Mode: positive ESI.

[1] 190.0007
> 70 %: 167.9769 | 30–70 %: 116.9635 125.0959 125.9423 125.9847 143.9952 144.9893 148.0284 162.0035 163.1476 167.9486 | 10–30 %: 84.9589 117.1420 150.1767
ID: Losses from the precursor: CH2O2 to 143.9952, CH2O2 + H2O to 125.9847. tR 58 s.

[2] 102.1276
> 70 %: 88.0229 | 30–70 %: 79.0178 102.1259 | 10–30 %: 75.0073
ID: Ion formula C6H16N+; adduct and structure open. Some main peaks are unassigned, so the spectrum may be mixed. tR 76 s.

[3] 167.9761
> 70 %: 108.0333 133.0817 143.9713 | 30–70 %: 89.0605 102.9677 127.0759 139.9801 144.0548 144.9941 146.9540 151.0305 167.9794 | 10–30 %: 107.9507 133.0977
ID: Losses from the precursor: CO to 139.9801. tR 82 s.

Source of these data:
Study organism: Homo sapiens
Acquired on: maXis
Preparation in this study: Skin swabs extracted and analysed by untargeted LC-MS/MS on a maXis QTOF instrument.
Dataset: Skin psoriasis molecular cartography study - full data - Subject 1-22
